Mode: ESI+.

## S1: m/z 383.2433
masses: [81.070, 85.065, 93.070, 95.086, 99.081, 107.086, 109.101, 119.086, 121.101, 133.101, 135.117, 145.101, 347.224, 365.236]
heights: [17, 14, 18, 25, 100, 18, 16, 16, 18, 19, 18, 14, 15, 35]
C21H35O6+; most likely C21H34O6 as [M+H]+. No structure assigned. Observed at 10.0 min.
Peaks: m/z 81.070 C6H9+; m/z 85.065 C5H9O+; m/z 93.070 C7H9+; m/z 95.086 C7H11+; m/z 99.081 C6H11O+; m/z 107.086 C8H11+; m/z 109.101 C8H13+; m/z 119.086 C9H11+; m/z 121.101 C9H13+; m/z 133.101 C10H13+; m/z 135.117 C10H15+; m/z 145.101 C11H13+

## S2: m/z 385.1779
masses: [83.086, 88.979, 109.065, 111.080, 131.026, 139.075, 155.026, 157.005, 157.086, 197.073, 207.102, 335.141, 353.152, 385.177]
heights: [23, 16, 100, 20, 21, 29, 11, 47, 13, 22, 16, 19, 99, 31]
Ion formula probably C21H30KO4+. This ion alone may not settle the call. Observed at 10.1 min.
Peaks: m/z 83.086 C6H11+; m/z 88.979 C4H2K+; m/z 109.065 C7H9O+; m/z 111.080 C7H11O+; m/z 131.026 C7H8K+; m/z 139.075 C8H11O2+; m/z 155.026 C9H8K+; m/z 157.005 C8H6KO+; m/z 157.086 C8H13O3+; m/z 197.073 C12H14K+; m/z 207.102 C12H15O3+; m/z 335.141 C20H24KO2+ loss of CH6O2; m/z 353.152 C20H26KO3+ loss of CH4O; m/z 385.177 C21H30KO4+ (precursor)

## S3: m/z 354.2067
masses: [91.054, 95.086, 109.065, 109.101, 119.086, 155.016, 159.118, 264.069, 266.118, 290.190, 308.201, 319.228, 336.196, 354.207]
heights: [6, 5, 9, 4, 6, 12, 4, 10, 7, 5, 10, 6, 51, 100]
Ion formula probably C22H28NO3+. A better scan would help confirm this. Observed at 10.2 min.
Peaks: m/z 91.054 C7H7+; m/z 95.086 C7H11+; m/z 109.065 C7H9O+; m/z 109.101 C8H13+; m/z 119.086 C9H11+; m/z 159.118 C12H15+; m/z 266.118 C17H16NO2+ loss of C5H12O; m/z 290.190 C21H24N+ loss of CH2O2 + H2O; m/z 308.201 C21H26NO+ loss of CH2O2; m/z 336.196 C22H26NO2+ loss of H2O; m/z 354.207 C22H28NO3+ (precursor)

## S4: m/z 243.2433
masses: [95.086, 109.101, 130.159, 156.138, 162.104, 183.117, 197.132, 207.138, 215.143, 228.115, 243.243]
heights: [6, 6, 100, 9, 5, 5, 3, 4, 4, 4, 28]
By mass alone: 156.138 C9H18NO+, 130.159 C8H20N+. Formula candidates: C14H31N2O+ (score 0.37, explains 60%). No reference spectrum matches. Observed at 10.2 min.

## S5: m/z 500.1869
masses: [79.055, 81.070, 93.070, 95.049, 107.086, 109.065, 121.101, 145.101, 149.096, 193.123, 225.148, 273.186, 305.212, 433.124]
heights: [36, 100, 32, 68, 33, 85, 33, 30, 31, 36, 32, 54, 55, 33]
By mass alone: 149.096 C10H13O+, 145.101 C11H13+, 121.101 C9H13+, 109.065 C7H9O+, 107.086 C8H11+, 95.049 C6H7O+, 93.070 C7H9+, 81.070 C6H9+, 79.055 C6H7+. Formula candidates: C21H30N3O11+ (score 0.08, explains 100%). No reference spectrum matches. Observed at 10.3 min.

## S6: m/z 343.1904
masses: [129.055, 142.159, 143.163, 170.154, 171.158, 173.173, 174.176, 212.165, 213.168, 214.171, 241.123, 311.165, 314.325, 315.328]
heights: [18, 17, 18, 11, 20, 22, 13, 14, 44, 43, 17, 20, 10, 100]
C21H27O4+; most likely C21H26O4 as [M+H]+. No structure assigned. Much of the strong signal is not assigned to this ion. Observed at 10.4 min.

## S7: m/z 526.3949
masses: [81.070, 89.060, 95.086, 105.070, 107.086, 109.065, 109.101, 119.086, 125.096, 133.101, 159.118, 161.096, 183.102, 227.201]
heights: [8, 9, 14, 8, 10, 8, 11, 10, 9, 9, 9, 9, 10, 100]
Formula candidates: C26H56NO9+ (score 0.53, explains 96%). The first would be C26H52O9 as [M+NH4]+. If C26H56NO9+: peaks explained: 227.201 C14H27O2+, 183.102 C10H15O3+, 161.096 C11H13O+, 159.118 C12H15+, 133.101 C10H13+, 125.096 C8H13O+, 119.086 C9H11+, 109.101 C8H13+, 109.065 C7H9O+, 107.086 C8H11+, 105.070 C8H9+, 95.086 C7H11+, 89.060 C4H9O2+, 81.070 C6H9+. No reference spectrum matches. Observed at 10.5 min.

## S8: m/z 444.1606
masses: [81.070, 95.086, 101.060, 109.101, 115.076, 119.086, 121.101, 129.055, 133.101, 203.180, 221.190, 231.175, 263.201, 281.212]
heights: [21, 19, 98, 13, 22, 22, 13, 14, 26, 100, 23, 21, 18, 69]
By mass alone: 133.101 C10H13+, 129.055 C6H9O3+, 121.101 C9H13+, 119.086 C9H11+, 115.076 C6H11O2+, 109.101 C8H13+, 101.060 C5H9O2+, 95.086 C7H11+, 81.070 C6H9+. No confident formula. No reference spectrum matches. Observed at 10.5 min.

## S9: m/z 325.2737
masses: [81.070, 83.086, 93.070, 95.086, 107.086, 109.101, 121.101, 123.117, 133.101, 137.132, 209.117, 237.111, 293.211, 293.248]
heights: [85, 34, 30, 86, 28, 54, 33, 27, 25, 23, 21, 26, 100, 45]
Ion formula C20H37O3+; adduct and structure open. Observed at 10.6 min.
Peaks: m/z 81.070 C6H9+; m/z 83.086 C6H11+; m/z 93.070 C7H9+; m/z 95.086 C7H11+; m/z 107.086 C8H11+; m/z 109.101 C8H13+; m/z 121.101 C9H13+; m/z 123.117 C9H15+; m/z 133.101 C10H13+; m/z 137.132 C10H17+; m/z 293.248 C19H33O2+ loss of CH4O

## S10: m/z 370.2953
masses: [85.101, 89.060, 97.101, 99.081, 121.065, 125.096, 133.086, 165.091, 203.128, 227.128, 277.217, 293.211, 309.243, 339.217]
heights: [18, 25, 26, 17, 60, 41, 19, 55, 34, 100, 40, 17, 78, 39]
C21H40NO4+; most likely C21H36O4 as [M+NH4]+. No structure assigned. Observed at 10.6 min.
Structure candidates for C21H36O4 [M+NH4]+, most likely first: 2-[2-[2-(4-nonylphenoxy)ethoxy]ethoxy]ethanol, CCCCCCCCCc1ccc(OCCOCCOCCO)cc1: 0.26; none of these: 0.74
Peaks: m/z 85.101 C6H13+; m/z 97.101 C7H13+; m/z 99.081 C6H11O+; m/z 121.065 C8H9O+; m/z 125.096 C8H13O+; m/z 165.091 C10H13O2+; m/z 203.128 C10H19O4+; m/z 227.128 C12H19O4+; m/z 277.217 C18H29O2+ loss of C3H11NO2; m/z 293.211 C18H29O3+ loss of C3H11NO; m/z 309.243 C19H33O3+ loss of C2H7NO

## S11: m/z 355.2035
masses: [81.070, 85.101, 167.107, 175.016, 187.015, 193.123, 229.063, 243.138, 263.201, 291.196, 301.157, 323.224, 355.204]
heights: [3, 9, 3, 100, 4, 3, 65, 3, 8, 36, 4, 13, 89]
C19H32O4P+; most likely C19H31O4P as [M+H]+. No structure assigned. Likely class: Organic phosphoric acids and derivatives. A better scan would help confirm this. Observed at 10.6 min.
Peaks: m/z 85.101 C6H13+; m/z 175.016 C6H8O4P+; m/z 187.015 C7H8O4P+; m/z 229.063 C10H14O4P+; m/z 301.157 C15H26O4P+ loss of C4H6; m/z 355.204 C19H32O4P+ (precursor)

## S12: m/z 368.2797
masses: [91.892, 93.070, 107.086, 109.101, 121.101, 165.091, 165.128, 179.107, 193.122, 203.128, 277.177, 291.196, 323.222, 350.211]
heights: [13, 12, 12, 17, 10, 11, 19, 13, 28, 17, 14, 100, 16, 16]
C21H38NO4+; most likely C21H34O4 as [M+NH4]+. No structure assigned. Observed at 10.6 min.
Peaks: m/z 93.070 C7H9+; m/z 107.086 C8H11+; m/z 109.101 C8H13+; m/z 121.101 C9H13+; m/z 165.091 C10H13O2+; m/z 165.128 C11H17O+; m/z 179.107 C11H15O2+; m/z 193.122 C12H17O2+; m/z 203.128 C10H19O4+; m/z 291.196 C18H27O3+ loss of C3H11NO; m/z 323.222 C19H31O4+ loss of C2H7N

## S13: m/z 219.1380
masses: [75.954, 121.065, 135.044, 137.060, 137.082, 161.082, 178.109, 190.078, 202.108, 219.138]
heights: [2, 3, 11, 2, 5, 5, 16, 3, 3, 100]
Ion formula C14H19O2+; adduct and structure open. A better scan would help confirm this. Observed at 10.7 min.

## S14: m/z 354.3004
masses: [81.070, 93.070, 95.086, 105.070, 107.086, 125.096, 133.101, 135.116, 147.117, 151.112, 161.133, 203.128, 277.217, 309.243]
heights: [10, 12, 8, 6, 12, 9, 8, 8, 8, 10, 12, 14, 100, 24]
Tentatively the lipid FA 21:3;O (C21H36O3, [M+NH4]+). Observed at 10.8 min.
Peaks: m/z 81.070 C6H9+; m/z 93.070 C7H9+; m/z 95.086 C7H11+; m/z 105.070 C8H9+; m/z 107.086 C8H11+; m/z 125.096 C8H13O+; m/z 133.101 C10H13+; m/z 135.116 C10H15+; m/z 147.117 C11H15+; m/z 151.112 C10H15O+; m/z 161.133 C12H17+; m/z 277.217 C18H29O2+ loss of C3H11NO; m/z 309.243 C19H33O3+ loss of C2H7N

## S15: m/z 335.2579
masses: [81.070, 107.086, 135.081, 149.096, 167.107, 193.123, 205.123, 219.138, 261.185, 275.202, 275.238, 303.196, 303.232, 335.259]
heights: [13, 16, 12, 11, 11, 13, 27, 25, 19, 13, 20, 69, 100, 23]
Ion formula C21H35O3+; adduct and structure open. A better scan would help confirm this. Observed at 10.8 min.
Peaks: m/z 81.070 C6H9+; m/z 107.086 C8H11+; m/z 135.081 C9H11O+; m/z 149.096 C10H13O+; m/z 167.107 C10H15O2+; m/z 193.123 C12H17O2+; m/z 205.123 C13H17O2+; m/z 219.138 C14H19O2+; m/z 261.185 C17H25O2+ loss of C4H10O; m/z 275.202 C18H27O2+ loss of C3H8O; m/z 275.238 C19H31O+ loss of C2H4O2; m/z 303.232 C20H31O2+ loss of CH4O; m/z 335.259 C21H35O3+ (precursor)

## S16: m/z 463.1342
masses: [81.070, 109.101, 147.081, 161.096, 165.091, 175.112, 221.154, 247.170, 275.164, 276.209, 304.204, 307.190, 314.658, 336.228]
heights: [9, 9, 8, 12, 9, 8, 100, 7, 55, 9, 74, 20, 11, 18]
By mass alone: 165.091 C10H13O2+, 109.101 C8H13+, 81.070 C6H9+. No confident formula. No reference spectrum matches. Observed at 10.9 min.

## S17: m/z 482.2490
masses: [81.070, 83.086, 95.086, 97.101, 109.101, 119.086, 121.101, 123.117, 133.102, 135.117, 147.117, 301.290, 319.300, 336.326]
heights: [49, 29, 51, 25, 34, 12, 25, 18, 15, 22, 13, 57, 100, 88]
By mass alone: 147.117 C11H15+, 135.117 C10H15+, 133.102 C10H13+, 123.117 C9H15+, 121.101 C9H13+, 119.086 C9H11+, 109.101 C8H13+, 97.101 C7H13+, 95.086 C7H11+, 83.086 C6H11+, 81.070 C6H9+. No confident formula. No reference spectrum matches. Observed at 11.1 min.

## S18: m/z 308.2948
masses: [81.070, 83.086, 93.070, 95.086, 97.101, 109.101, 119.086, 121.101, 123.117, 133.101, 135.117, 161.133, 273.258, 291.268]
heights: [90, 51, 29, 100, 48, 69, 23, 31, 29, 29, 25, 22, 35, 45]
Tentatively the lipid FA 20:2 amide (C20H37NO, [M+H]+). Observed at 11.3 min.
Peaks: m/z 81.070 C6H9+; m/z 83.086 C6H11+; m/z 93.070 C7H9+; m/z 95.086 C7H11+; m/z 97.101 C7H13+; m/z 109.101 C8H13+; m/z 119.086 C9H11+; m/z 121.101 C9H13+; m/z 123.117 C9H15+; m/z 133.101 C10H13+; m/z 135.117 C10H15+; m/z 161.133 C12H17+; m/z 273.258 C20H33+ loss of H2O + NH3; m/z 291.268 C20H35O+ loss of NH3

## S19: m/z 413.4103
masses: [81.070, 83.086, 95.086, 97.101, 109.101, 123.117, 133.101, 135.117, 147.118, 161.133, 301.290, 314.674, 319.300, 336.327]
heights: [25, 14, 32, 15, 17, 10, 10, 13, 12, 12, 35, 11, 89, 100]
By mass alone: 161.133 C12H17+, 135.117 C10H15+, 133.101 C10H13+, 123.117 C9H15+, 109.101 C8H13+, 97.101 C7H13+, 95.086 C7H11+, 83.086 C6H11+, 81.070 C6H9+. No confident formula. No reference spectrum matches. Observed at 11.5 min.

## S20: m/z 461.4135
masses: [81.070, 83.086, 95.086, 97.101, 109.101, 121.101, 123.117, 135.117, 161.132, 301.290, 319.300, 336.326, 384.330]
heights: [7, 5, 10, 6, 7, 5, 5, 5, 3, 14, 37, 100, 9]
By mass alone: 109.101 C8H13+, 97.101 C7H13+, 95.086 C7H11+, 81.070 C6H9+. No confident formula. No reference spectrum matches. Observed at 11.7 min.

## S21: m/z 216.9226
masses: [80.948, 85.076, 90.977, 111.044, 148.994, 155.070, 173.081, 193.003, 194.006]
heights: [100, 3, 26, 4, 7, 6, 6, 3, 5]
Probably not a sample metabolite as such: salt cluster ion, C2H2O4ClNa4+. Observed at 13.0 min.

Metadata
Source given for the study: Ocean Environmental Samples
Instrument: Q Exactive
Method: Q Exactive LC-MS
Project: 220420 PlumesBlooms EnvMetabOrbi
